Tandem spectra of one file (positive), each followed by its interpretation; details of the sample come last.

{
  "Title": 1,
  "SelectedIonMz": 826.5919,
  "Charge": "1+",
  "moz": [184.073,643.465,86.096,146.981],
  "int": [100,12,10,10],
  "ann": ["","","C5H12N+",""]
}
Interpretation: Probably PC 38:4;O, C46H84NO9P, as [M+H]+. This scan alone may not settle the call. RT 13.6 min. CE 27.5.

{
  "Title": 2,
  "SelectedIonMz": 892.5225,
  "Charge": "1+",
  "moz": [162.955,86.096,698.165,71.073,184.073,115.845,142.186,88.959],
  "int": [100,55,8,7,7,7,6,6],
  "ann": ["C2H5KO4P+","C5H12N+","","","","","",""]
}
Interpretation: Probably PC 42:10, C50H80NO8P, as [M+K]+. This ion alone may not settle the call. RT 13.6 min. CE 27.5.

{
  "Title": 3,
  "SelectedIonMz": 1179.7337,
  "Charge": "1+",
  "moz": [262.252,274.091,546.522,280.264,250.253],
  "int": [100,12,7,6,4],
  "ann": ["C18H32N+","C11H16NO7+","","C18H34NO+","C17H32N+"]
}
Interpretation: Tentatively GM3 d20:1/16:1, CCCCCCCCCC=CCCCCC(=O)NC(COC1OC(CO)C(OC2OC(CO)C(O)C(OC3(C(=O)O)CC(O)C(NC(C)=O)C(C(O)C(O)CO)O3)C2O)C(O)C1O)C(O)C=CCCCCCCCCCCCCCCC or a related isomer (C59H106N2O21, [M+H]+). Likely class: Sphingolipids. RT 13.5 min. CE 27.5.

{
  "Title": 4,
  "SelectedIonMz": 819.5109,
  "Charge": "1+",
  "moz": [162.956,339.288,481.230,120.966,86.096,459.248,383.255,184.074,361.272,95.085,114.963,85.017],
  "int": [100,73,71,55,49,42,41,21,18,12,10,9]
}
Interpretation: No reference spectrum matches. No formula scored well. By mass alone: 95.085 C7H11+, 86.096 C5H12N+. RT 13.7 min. CE 27.5.

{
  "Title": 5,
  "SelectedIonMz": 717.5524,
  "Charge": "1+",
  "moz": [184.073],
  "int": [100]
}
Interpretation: Likely formula C39H77N2O7P ([M+H]+, ion C39H78N2O7P+). RT 13.4 min. CE 27.5.

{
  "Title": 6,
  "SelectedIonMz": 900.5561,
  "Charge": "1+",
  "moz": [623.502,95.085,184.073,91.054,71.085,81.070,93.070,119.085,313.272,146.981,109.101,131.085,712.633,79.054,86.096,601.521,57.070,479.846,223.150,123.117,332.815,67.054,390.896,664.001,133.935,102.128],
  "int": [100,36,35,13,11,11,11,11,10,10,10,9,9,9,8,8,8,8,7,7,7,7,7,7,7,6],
  "ann": ["","C7H11+","","C7H7+","C5H11+","C6H9+","C7H9+","C9H11+","C19H37O3+","","C8H13+","C10H11+","","C6H7+","","","C4H9+","","","C9H15+","","C5H7+","","","",""]
}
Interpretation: Best ion formula, uncertain: C47H83NO13P+. Likely class: Glycerophospholipids. This scan alone may not settle the call. RT 13.6 min. CE 27.5.

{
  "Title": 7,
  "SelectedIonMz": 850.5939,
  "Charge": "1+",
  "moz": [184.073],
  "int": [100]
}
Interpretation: Likely formula C48H84NO9P ([M+H]+, ion C48H85NO9P+). Likely class: Glycerophospholipids. RT 13.7 min. CE 27.5.

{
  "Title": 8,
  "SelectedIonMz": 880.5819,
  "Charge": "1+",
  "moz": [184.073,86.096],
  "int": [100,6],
  "ann": ["","C5H12N+"]
}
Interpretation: Best ion formula, uncertain: C52H83NO8P+. RT 13.7 min. CE 27.5.

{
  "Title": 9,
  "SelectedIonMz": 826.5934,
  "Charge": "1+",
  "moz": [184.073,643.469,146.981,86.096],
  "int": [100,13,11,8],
  "ann": ["","C36H68O7P+ (loss of C10H17NO2)","","C5H12N+"]
}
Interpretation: Probably PC 38:4;O, C46H84NO9P, as [M+H]+. RT 13.4 min. CE 27.5.

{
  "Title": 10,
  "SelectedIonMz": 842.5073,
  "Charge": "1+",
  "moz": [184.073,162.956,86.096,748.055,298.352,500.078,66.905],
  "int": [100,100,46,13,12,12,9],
  "ann": ["","C2H5KO4P+","C5H12N+","","","",""]
}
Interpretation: Probably PC 38:7, C46H78NO8P, as [M+K]+. This ion alone may not settle the call. RT 13.7 min. CE 27.5.

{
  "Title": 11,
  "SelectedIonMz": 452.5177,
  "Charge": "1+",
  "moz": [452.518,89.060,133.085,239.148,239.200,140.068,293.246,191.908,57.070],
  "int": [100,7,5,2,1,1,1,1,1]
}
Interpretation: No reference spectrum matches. No formula scored well. By mass alone: 133.085 C6H13O3+, 89.060 C4H9O2+, 57.070 C4H9+. RT 13.5 min. CE 27.5.

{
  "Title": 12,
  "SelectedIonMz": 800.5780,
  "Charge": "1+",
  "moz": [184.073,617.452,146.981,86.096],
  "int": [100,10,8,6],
  "ann": ["","C34H66O7P+ (loss of C10H17NO2)","","C5H12N+"]
}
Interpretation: Likely formula C44H82NO9P ([M+H]+, ion C44H83NO9P+). RT 13.4 min. CE 27.5.

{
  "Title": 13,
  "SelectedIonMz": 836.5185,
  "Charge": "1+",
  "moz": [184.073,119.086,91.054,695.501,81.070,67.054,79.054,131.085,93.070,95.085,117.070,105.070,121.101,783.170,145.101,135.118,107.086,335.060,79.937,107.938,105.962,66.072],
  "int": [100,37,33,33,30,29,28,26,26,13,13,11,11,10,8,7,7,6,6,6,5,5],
  "ann": ["","C9H11+","C7H7+","C47H67O4+ (loss of C2H8NO4P)","C6H9+","C5H7+","C6H7+","C10H11+","C7H9+","C7H11+","C9H9+","C8H9+","C9H13+","","C11H13+","C10H15+","C8H11+","","","","",""]
}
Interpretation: Ion formula C49H75NO8P+; adduct and structure open. Likely class: Glycerophospholipids. This scan alone may not settle the call. RT 13.7 min. CE 27.5.

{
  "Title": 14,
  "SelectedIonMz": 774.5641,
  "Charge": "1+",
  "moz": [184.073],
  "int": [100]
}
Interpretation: Likely formula C42H80NO9P ([M+H]+, ion C42H81NO9P+). Likely class: Glycerophospholipids. RT 13.6 min. CE 27.5.

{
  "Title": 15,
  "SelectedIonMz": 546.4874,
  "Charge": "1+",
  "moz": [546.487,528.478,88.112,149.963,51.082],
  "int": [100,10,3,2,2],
  "ann": ["precursor","C35H62NO2+ (loss of H2O)","C5H14N+","",""]
}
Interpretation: Best ion formula, uncertain: C35H64NO3+. RT 13.4 min. CE 27.5.

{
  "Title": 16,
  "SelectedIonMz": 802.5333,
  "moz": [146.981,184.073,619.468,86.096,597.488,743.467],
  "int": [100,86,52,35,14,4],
  "ann": ["C2H5NaO4P+","","","C5H12N+","C39H65O4+",""]
}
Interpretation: Ion formula C44H78NNaO8P+; adduct and structure open. Likely class: Glycerophospholipids. RT 13.8 min. CE 27.5.

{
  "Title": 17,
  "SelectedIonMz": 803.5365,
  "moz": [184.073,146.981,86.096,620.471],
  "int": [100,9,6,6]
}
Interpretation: Ion formula C44H78NNaO8P+; adduct and structure open. Likely class: Glycerophospholipids. What was isolated is the M+1 isotope of that ion. RT 13.8 min. CE 27.5.

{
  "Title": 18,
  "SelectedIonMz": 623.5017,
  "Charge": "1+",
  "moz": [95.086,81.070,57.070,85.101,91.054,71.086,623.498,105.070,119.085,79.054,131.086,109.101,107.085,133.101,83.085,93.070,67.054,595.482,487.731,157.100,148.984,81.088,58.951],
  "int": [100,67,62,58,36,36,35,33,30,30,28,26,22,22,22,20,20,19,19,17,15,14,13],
  "ann": ["C7H11+","C6H9+","C4H9+","C6H13+","C7H7+","C5H11+","precursor","C8H9+","C9H11+","C6H7+","C10H11+","C8H13+","C8H11+","C10H13+","C6H11+","C7H9+","C5H7+","","","C12H13+","","",""]
}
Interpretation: Best ion formula, uncertain: C41H67O4+. RT 13.6 min. CE 27.5.

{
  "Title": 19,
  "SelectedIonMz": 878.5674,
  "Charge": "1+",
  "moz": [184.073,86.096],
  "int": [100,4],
  "ann": ["","C5H12N+"]
}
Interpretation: Probably PC 44:11;O, C52H82NO9P, as [M+H-H2O]+. RT 13.4 min. CE 27.5.

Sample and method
Acquired on: Thermo Q Exactive Orbitrap
Method: positive mode
Run type: pooled QC
Sample: treatment: High Fat Diet; chromatography: Reversed phase; Imtakt Cadenza CD-C18 (150 x 2.1mm, 3um); material: Heart; sample source: Heart
Dataset: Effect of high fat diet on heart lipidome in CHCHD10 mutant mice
